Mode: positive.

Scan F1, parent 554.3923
{84.0810, 1000} [C5H10N+]; {85.0395, 39}; {85.0837, 36}; {127.0495, 34}; {129.1025, 135} [C6H13N2O+]; {130.0860, 94} [C6H12NO2+]; {147.1122, 70} [C6H15N2O2+]; {204.1346, 54} [C8H18N3O3+]; {301.1516, 52} [C12H21N4O5+]; {320.2948, 65} [C21H38NO+]; {383.3254, 85}; {440.3439, 52} [C19H46N5O6+]; {536.3760, 64}; {537.3672, 113} [C28H49N4O6+ (NH3 lost)]; {554.3901, 558} [precursor]
Result: Ion C28H52N5O6+, likely [M+H]+ of C28H51N5O6; structure open. Likely class: Carboxylic acids and derivatives. (p = 0.71). It comes off at 10.4 min.

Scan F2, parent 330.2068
{130.0641, 56}; {132.0443, 31}; {144.0808, 26}; {174.0566, 58}; {182.0589, 61}; {183.0676, 92}; {184.0754, 132} [C12H10NO+]; {196.0764, 230}; {200.0705, 64} [C12H10NO2+]; {210.0918, 161}; {298.1799, 1000} [C19H24NO2+ (CH4O lost)]; {299.1835, 228}; {330.2050, 51} [precursor]
Result: Ion C20H28NO3+, likely [M+H]+ of C20H27NO3; structure open. (p = 0.70). It comes off at 10.8 min.
Chance of each structure for C20H27NO3 [M+H]+: CCCCCCCCCc1[nH]c2ccccc2c(=O)c1C(=O)OC (in silico) 7% | CCCCCCCCCC(=O)c1c(C(=O)OC)[nH]c2ccccc12 (in silico) 5% | other 88%

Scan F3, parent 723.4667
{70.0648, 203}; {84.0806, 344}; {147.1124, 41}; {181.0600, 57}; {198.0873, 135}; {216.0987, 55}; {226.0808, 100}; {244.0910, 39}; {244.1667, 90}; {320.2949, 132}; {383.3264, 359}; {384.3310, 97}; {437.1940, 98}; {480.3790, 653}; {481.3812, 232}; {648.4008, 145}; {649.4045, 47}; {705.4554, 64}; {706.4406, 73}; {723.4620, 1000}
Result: Losses from the precursor: NH3 to 706.4406. By mass alone: 84.0806 C5H10N+, 70.0648 C4H8N+. Commonly read as 84.0806 (lysine or pipecolate immonium), 70.0648 (proline immonium), though other structures fit. It comes off at 10.4 min.

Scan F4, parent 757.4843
{84.0809, 611} [C5H10N+]; {85.0844, 33}; {87.0553, 113} [C3H7N2O+]; {129.1025, 47} [C6H13N2O+]; {157.0609, 38} [C6H9N2O3+]; {174.0874, 75} [C6H12N3O3+]; {184.0722, 38} [C7H10N3O3+]; {202.0814, 159}; {204.1354, 42} [C8H18N3O3+]; {283.1395, 32} [C11H23O8+]; {299.1004, 33} [C12H11N8O2+]; {301.1501, 49} [C11H25O9+]; {316.1259, 37} [C11H18N5O6+]; {322.3108, 234} [C21H40NO+]; {323.3141, 53}; {343.0518, 32}; {385.3431, 141} [C22H45N2O3+]; {437.1939, 146} [C21H29N2O8+]; {438.1956, 36}; {442.3636, 127}; {443.3675, 34}; {757.4803, 1000} [precursor]
Result: Ion C35H65N8O10+, likely [M+H]+ of C35H64N8O10; structure open. (p = 0.79). It comes off at 10.8 min.

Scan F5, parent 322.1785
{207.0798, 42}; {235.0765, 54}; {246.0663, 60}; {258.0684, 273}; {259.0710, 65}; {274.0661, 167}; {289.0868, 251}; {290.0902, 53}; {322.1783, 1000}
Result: The ion is C19H25NNaO2+. Another ion of the same compound would help confirm this. It comes off at 10.9 min.

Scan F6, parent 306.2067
{82.0653, 23}; {92.0507, 30}; {110.0600, 28}; {120.0448, 39}; {138.0553, 61} [C7H8NO2+]; {152.0703, 25}; {166.0499, 1000} [C8H8NO3+]; {167.0530, 90}; {184.0607, 183}; {185.0630, 24}; {306.2055, 576} [precursor]
Result: Best ion formula, uncertain: C18H28NO3+. (p = 0.76). It comes off at 10.4 min.

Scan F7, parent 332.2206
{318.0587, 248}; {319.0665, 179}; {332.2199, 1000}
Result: The ion is C18H31NNaO3+. Another ion of the same compound would help confirm this. It comes off at 11.3 min.

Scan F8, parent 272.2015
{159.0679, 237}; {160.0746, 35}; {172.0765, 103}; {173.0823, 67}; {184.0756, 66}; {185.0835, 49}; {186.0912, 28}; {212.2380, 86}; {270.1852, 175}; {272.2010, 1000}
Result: [M+H]+ of C18H25NO; best candidate, uncertain: 2-Nonylquinolin-4(1h)-One, CCCCCCCCCc1cc(=O)c2ccccc2[nH]1. It comes off at 10.5 min.

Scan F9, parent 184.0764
{128.0613, 52} [C10H8+•]; {130.0659, 68} [C9H8N+ (C3H2O lost)]; {143.0729, 63} [C10H9N+•]; {154.0659, 164} [C11H8N+ (CH2O lost)]; {156.0804, 95} [C11H10N+ (CO lost)]; {184.0761, 1000} [precursor]
Result: [M+H]+ of C12H9NO; best candidate, uncertain: Phenoxazine, c1ccc2c(c1)Nc1ccccc1O2. (p = 0.63). It comes off at 11.0 min.
Chance of each structure for C12H9NO [M+H]+: Phenoxazine, c1ccc2c(c1)Nc1ccccc1O2 63% | other 37%

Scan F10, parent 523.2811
{120.0447, 1000} [C7H6NO+]; {121.0488, 66}; {125.0968, 235} [C8H13O+]; {261.2332, 52} [C17H29N2+]; {262.1443, 380} [C15H20NO3+]; {263.1478, 46}; {523.2768, 88} [precursor]
Result: Best ion formula, uncertain: C30H39N2O6+. Likely class: Benzene and substituted derivatives. (p = 0.80). It comes off at 10.7 min.

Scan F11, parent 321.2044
{303.1927, 161} [C17H28NaO3+ (H2O lost)]; {304.1953, 38}; {321.2028, 1000} [precursor]
Result: Best ion formula, uncertain: C17H30NaO4+. (p = 0.77). It comes off at 10.5 min.

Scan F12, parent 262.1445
{92.0501, 70} [C6H6N+]; {94.0659, 56} [C6H8N+]; {97.1010, 21}; {108.0816, 20}; {120.0444, 1000} [C7H6NO+]; {120.0802, 24}; {121.0472, 83}; {125.0964, 359} [C8H13O+]; {126.1002, 29}; {175.1235, 29}; {176.1304, 63}
Result: Ion C15H20NO3+, likely [M+H]+ of C15H19NO3; structure open. Likely class: Benzene and substituted derivatives. (p = 0.86). It comes off at 10.6 min.

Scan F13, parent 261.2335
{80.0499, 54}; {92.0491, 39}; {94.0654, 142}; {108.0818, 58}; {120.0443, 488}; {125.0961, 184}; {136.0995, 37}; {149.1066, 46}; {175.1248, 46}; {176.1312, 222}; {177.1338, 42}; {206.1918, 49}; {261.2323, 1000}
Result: By mass alone: 94.0654 C6H8N+, 80.0499 C5H6N+. It comes off at 10.6 min.

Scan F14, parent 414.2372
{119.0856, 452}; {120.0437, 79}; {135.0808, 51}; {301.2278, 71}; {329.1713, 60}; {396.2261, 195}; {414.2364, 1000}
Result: Losses from the precursor: H2O to 396.2261. By mass alone: 135.0808 C9H11O+, 119.0856 C9H11+. Candidate ion formulas, none certain: C21H33N3NaO4+ 0.18. It comes off at 10.9 min.

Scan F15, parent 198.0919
{154.0663, 167} [C11H8N+ (C2H4O lost)]; {155.0721, 74}; {156.0808, 35} [C11H10N+ (C2H2O lost)]; {170.0970, 57} [C12H12N+ (CO lost)]; {180.0830, 28}; {183.0679, 431} [C12H9NO+•]; {184.0728, 63}; {196.0774, 125}; {198.0917, 1000} [precursor]
Result: Best ion formula, uncertain: C13H12NO+. This spectrum alone may not be enough to confirm it. (p = 0.84). It comes off at 10.9 min.

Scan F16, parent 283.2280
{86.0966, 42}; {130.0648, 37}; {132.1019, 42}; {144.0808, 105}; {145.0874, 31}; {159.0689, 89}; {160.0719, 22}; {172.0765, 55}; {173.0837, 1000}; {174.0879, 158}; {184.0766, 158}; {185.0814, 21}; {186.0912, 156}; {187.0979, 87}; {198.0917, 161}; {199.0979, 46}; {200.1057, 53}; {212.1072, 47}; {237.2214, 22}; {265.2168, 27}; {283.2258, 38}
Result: Best ion formula, uncertain: C17H31O3+. This scan alone may not settle the call. Much of the strong signal is not assigned to this ion. It comes off at 10.9 min.

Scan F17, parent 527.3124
{120.0446, 1000} [C7H6NO+]; {121.0475, 86}; {127.1110, 42} [C8H15O+]; {138.0552, 268} [C7H8NO2+]; {139.0590, 36}; {246.1487, 25}; {264.1600, 314} [C15H22NO3+]; {265.1620, 33}
Result: Best ion formula, uncertain: C30H43N2O6+. (p = 0.81). It comes off at 10.9 min.
Chance of each structure for C15H21NO3 [2M+H]+: N-octanoylanthranilic acid, CCCCCCCC(=O)Nc1ccccc1C(=O)O 26% | octanoyl 2-aminobenzoate, CCCCCCCC(=O)OC(=O)c1ccccc1N 5% | other 69%

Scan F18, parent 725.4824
{70.0652, 162} [C4H8N+]; {84.0814, 278} [C5H10N+]; {129.1030, 30} [C6H13N2O+]; {130.0856, 29}; {147.1129, 50} [C6H15N2O2+]; {181.0607, 51} [C8H9N2O3+]; {185.0915, 37} [C8H13N2O3+]; {198.0873, 92} [C8H12N3O3+]; {216.0985, 38} [C8H14N3O4+]; {226.0815, 92} [C7H10N6O3+•]; {227.0647, 31}; {244.0924, 54} [C9H14N3O5+]; {244.1652, 82} [C11H22N3O3+]; {322.3105, 117} [C21H40NO+]; {385.3427, 345} [C22H45N2O3+]; {386.3451, 94}; {482.3946, 663} [C25H50N6O3+•]; {483.3978, 258}; {484.4004, 36}; {707.4651, 51}; {708.4601, 64}; {725.4785, 1000} [precursor]
Result: Best ion formula, uncertain: C36H65N6O9+. (p = 0.77). It comes off at 11.1 min.

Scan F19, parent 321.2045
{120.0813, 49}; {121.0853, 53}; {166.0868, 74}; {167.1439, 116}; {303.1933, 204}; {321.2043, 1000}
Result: Losses from the precursor: H2O to 303.1933. By mass alone: 167.1439 C11H19O+, 120.0813 C8H10N+. Commonly read as 120.0813 (phenylalanine immonium), though other structures fit. It comes off at 10.5 min.

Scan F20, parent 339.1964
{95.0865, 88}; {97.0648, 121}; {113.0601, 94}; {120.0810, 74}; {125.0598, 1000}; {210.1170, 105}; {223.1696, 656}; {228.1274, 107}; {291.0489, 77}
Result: Candidate ion formulas, none certain: C22H27O3+ 0.89. If C22H27O3+: main product ions: 223.1696 C14H23O2+, 125.0598 C7H9O2+, 113.0601 C6H9O2+, 97.0648 C6H9O+, 95.0865 C7H11+. It comes off at 11.4 min.

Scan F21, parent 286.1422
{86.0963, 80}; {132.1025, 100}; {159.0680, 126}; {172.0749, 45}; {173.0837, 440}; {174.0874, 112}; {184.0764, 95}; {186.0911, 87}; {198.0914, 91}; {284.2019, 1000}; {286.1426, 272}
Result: Best ion formula, uncertain: C15H21NNaO3+. This scan alone may not settle the call. It comes off at 10.9 min.

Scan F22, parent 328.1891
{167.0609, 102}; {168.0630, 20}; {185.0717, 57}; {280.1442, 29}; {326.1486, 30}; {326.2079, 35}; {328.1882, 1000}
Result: Best ion formula, uncertain: C18H27NNaO3+. Another ion of the same compound would help confirm this. It comes off at 10.4 min.

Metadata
Organism: Burkholderia
Acquired on: impact
Strain: Burkholderia multivorans CF-1
Time: 24 h
Extract: solid-phase extraction
Medium: LB
Title: Burkholderia trimethoprim LB
